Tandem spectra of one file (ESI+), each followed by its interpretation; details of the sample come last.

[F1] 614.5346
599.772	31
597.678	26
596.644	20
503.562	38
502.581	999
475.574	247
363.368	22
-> Reads as inorganic or metal-containing ion. This scan alone may not settle the call. Confidence 0.78. It comes off at 1317 s.

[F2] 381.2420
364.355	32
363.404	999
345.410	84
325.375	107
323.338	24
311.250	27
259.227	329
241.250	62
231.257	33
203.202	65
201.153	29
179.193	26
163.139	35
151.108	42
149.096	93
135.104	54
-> Ion formula probably C25H33O3+. This scan alone may not settle the call. Some main peaks are unassigned, so the spectrum may be mixed. It comes off at 1350 s.

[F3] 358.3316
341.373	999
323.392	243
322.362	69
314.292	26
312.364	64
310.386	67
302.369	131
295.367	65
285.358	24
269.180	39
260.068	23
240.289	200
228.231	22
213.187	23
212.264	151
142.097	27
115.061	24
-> Ion formula probably C21H44NO3+. This scan alone may not settle the call. Some main peaks are unassigned, so the spectrum may be mixed. It comes off at 1311 s.

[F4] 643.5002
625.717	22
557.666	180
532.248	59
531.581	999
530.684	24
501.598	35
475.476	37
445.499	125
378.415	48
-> Reads as inorganic or metal-containing ion. This scan alone may not settle the call. Confidence 0.78. It comes off at 1339 s.

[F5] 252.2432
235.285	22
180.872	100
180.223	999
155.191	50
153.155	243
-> Composition C15H30N3+; not identified further. This scan alone may not settle the call. Some main peaks are unassigned, so the spectrum may be mixed. It comes off at 1308 s.

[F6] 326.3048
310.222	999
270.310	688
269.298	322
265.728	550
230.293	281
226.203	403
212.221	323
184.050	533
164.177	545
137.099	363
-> Composition C20H40NO2+; not identified further. It comes off at 1339 s.

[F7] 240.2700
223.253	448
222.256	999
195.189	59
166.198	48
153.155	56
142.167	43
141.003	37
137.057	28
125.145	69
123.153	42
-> Ion formula probably C16H34N+. This scan alone may not settle the call. It comes off at 1330 s.

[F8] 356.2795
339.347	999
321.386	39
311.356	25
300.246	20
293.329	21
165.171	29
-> Ion formula probably C20H38NO4+. This scan alone may not settle the call. Some main peaks are unassigned, so the spectrum may be mixed. It comes off at 1323 s.

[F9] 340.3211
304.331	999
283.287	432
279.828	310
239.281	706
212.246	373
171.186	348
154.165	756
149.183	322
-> Ion formula probably C21H42NO2+. This scan alone may not settle the call. Some main peaks are unassigned, so the spectrum may be mixed. It comes off at 1332 s.

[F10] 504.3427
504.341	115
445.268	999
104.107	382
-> Likely formula C24H52NO6P ([M+Na]+, ion C24H52NNaO6P+). Confidence 0.99. It comes off at 1336 s.
Peak assignments: 504.341 = C24H52NNaO6P+ precursor; 445.268 = C21H43NaO6P+; 104.107 = C5H14NO+

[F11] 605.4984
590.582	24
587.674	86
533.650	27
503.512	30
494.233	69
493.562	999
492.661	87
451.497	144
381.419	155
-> Reads as inorganic or metal-containing ion. This scan alone may not settle the call. Confidence 0.78. It comes off at 1333 s.

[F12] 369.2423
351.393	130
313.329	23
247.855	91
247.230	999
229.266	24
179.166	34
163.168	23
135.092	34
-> Composition C24H33O3+; not identified further. This scan alone may not settle the call. Some main peaks are unassigned, so the spectrum may be mixed. It comes off at 1348 s.

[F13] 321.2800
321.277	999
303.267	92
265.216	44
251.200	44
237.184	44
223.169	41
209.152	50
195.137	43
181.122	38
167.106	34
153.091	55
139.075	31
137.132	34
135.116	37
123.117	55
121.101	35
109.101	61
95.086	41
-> Ion formula probably C21H37O2+. Confidence 0.74. It comes off at 1346 s.
Peak assignments: 321.277 = C21H37O2+ precursor; 303.267 = C21H35O+; 265.216 = C17H29O2+; 251.200 = C16H27O2+; 237.184 = C15H25O2+; 223.169 = C14H23O2+; 209.152 = C13H21O2+; 195.137 = C12H19O2+; 181.122 = C11H17O2+; 167.106 = C10H15O2+; 153.091 = C9H13O2+; 139.075 = C8H11O2+; 137.132 = C10H17+; 135.116 = C10H15+; 123.117 = C9H15+; 121.101 = C9H13+; 109.101 = C8H13+; 95.086 = C7H11+

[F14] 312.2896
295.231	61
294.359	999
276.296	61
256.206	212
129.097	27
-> Ion formula probably C19H38NO2+. Some main peaks are unassigned, so the spectrum may be mixed. It comes off at 1354 s.

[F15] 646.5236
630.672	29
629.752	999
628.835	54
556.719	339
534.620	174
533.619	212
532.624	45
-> Reads as inorganic or metal-containing ion. This scan alone may not settle the call. Confidence 0.50. It comes off at 1355 s.

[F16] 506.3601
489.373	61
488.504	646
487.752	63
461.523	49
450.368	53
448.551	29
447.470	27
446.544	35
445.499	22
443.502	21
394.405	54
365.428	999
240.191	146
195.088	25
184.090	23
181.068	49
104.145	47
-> Ion formula probably C26H53NO6P+. It comes off at 1351 s.

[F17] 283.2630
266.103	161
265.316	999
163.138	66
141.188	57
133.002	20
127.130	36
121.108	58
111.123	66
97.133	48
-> Ion formula probably C18H35O2+. Some main peaks are unassigned, so the spectrum may be mixed. It comes off at 1341 s.

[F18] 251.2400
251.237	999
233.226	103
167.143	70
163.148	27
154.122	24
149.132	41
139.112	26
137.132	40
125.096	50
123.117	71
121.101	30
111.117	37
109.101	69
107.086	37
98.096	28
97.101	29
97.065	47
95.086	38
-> No confident match or formula. It comes off at 1327 s.

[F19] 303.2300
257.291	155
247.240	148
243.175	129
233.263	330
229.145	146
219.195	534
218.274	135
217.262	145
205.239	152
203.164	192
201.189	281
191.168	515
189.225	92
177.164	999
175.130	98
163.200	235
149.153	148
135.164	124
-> Ion formula probably C20H31O2+. Some main peaks are unassigned, so the spectrum may be mixed. It comes off at 1313 s.

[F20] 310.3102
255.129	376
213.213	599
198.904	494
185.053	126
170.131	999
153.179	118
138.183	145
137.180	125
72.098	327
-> Ion formula probably C20H40NO+. Some main peaks are unassigned, so the spectrum may be mixed. It comes off at 1319 s.

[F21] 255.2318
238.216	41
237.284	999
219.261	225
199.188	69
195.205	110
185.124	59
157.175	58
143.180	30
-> Composition C16H31O2+; not identified further. This scan alone may not settle the call. Some main peaks are unassigned, so the spectrum may be mixed. It comes off at 1332 s.

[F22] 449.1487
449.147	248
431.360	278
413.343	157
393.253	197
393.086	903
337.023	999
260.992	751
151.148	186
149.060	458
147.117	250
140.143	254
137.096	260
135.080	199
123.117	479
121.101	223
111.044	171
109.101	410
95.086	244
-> Ion formula probably C19H31O8P2+. This scan alone may not settle the call. Confidence 0.69. It comes off at 1314 s.
Peak assignments: 449.147 = C19H31O8P2+ precursor; 393.086 = C15H23O8P2+; 337.023 = C11H15O8P2+; 260.992 = C5H11O8P2+; 151.148 = C11H19+; 149.060 = C9H9O2+; 147.117 = C11H15+; 137.096 = C9H13O+; 135.080 = C9H11O+; 123.117 = C9H15+; 121.101 = C9H13+; 111.044 = C6H7O2+; 109.101 = C8H13+; 95.086 = C7H11+
Chance of each structure for C19H30O8P2 [M+H]+: CC(C)(C)c1ccc(OP2(=O)OCC3(COP(=O)(O)OC3)CO2)c(C(C)(C)C)c1, p=32%; something else, p=68%

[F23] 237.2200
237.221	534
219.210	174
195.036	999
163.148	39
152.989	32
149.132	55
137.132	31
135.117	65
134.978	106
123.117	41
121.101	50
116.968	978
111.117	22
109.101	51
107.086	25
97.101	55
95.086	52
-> Composition C16H29O+; not identified further. Some main peaks are unassigned, so the spectrum may be mixed. It comes off at 1340 s.

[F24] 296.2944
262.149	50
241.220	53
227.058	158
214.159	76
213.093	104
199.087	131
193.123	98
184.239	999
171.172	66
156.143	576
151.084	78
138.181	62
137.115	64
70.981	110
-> Composition C19H38NO+; not identified further. This scan alone may not settle the call. Some main peaks are unassigned, so the spectrum may be mixed. It comes off at 1323 s.

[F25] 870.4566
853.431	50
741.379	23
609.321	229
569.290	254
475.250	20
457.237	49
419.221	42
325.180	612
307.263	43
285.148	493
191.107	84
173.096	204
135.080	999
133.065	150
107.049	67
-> Likely formula C54H60O9 ([M+NH4]+, ion C54H64NO9+). Confidence 0.82. It comes off at 1312 s.
Peak assignments: 853.431 = C54H61O9+; 609.321 = C39H45O6+; 569.290 = C36H41O6+; 457.237 = C30H33O4+; 419.221 = C27H31O4+; 325.180 = C21H25O3+; 307.263 = C20H35O2+; 285.148 = C18H21O3+; 191.107 = C12H15O2+; 173.096 = C12H13O+; 135.080 = C9H11O+; 133.065 = C9H9O+; 107.049 = C7H7O+
Chance of each structure for C54H60O9 [M+NH4]+: CC1(C)c2ccc(cc2)OCC(O)COc2ccc(cc2)C(C)(C)c2ccc(cc2)OCC(O)COc2ccc(cc2)C(C)(C)c2ccc(cc2)OCC(O)COc2ccc1cc2, p=16%; CC(C)(c1ccc(O)cc1)c1ccc(OCC(O)COc2ccc(C(C)(C)c3ccc(OCC(O)COc4ccc(C(C)(C)c5ccc(OCC6CO6)cc5)cc4)cc3)cc2)cc1 (in silico), p=6%; C=C(C)c1ccccc1OCC(O)COc1ccc(C(C)(C)c2ccc(OCC(O)COc3ccc(C(C)(C)c4ccc(OCC(O)COc5ccccc5)cc4)cc3)cc2)cc1 (in silico), p=3%; something else, p=75%

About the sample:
Species: Homo sapiens
Acquired on: LTQ Orbitrap Velos
Method: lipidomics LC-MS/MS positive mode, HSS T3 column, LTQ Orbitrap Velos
Material: primary human airway epithelial cells
Time: 36 h
Treatment: mock infection
Study: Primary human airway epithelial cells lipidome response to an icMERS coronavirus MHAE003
